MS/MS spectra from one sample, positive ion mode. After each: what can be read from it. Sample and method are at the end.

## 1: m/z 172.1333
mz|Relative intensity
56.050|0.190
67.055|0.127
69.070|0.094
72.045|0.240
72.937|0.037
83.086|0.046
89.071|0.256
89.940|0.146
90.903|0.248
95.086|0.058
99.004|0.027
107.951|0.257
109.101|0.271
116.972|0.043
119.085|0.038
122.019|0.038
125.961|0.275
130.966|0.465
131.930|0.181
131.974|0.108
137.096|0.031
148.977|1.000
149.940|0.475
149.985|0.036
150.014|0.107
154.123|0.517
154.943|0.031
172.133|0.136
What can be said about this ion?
Ion formula C9H18NO2+; adduct and structure open. Some main peaks are unassigned, so the spectrum may be mixed. RT 159 s.

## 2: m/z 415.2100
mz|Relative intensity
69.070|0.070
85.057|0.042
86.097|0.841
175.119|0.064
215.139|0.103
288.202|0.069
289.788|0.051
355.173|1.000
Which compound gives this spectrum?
No annotation. RT 178 s.

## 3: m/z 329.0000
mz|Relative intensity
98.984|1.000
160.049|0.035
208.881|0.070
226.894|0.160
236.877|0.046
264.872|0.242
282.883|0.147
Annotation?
Likely inorganic or metal-containing ion. Estimated probability 0.80. RT 317 s.

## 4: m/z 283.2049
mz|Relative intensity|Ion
69.070|0.049|C5H9+
83.086|0.054|C6H11+
159.080|0.465|C11H11O+
161.096|0.570|C11H13O+
243.135|0.223|
283.205|1.000|C20H27O+ precursor
What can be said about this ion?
Ion formula probably C20H27O+. Estimated probability 0.51. RT 370 s.

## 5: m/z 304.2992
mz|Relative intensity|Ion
58.065|0.186|C3H8N+
84.960|0.048|
91.054|0.544|C7H7+
112.099|0.046|
212.236|0.311|
301.377|0.041|
304.299|1.000|C21H38N+ precursor
What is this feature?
Ion formula probably C21H38N+. This spectrum alone may not be enough to confirm it. Estimated probability 0.69. RT 379 s.
Structure candidates for C21H38N [M]+, most likely first: 54% Benzododecinium, CCCCCCCCCCCC[N+](C)(C)Cc1ccccc1; 46% other

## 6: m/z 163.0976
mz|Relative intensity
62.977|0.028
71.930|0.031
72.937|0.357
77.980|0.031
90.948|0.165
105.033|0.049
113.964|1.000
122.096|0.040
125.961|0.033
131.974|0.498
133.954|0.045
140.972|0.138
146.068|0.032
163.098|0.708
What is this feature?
Ion formula probably C8H11N4+. This spectrum alone may not be enough to confirm it. Some main peaks are unassigned, so the spectrum may be mixed. RT 543 s.

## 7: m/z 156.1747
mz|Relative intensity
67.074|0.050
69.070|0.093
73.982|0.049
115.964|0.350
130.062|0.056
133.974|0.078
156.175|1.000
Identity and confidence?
Ion formula probably C10H22N+. RT 660 s.

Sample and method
Source: Rattus norvegicus
Mass spectrometer: Q Exactive
Study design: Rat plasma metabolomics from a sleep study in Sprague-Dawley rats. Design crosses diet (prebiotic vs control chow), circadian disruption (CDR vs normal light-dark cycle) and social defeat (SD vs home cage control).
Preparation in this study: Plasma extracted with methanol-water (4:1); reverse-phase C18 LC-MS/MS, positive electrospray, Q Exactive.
Latitude and longitude as deposited: 40.10 N, 102.50 W
Treatment: prebiotic diet
Time: day 60
Light cycle: circadian disruption
Method: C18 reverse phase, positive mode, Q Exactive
Material: blood plasma
Extract: methanol-water (4:1)
Strain: Sprague-Dawley
Title: ONR Primary - Rat - plasma
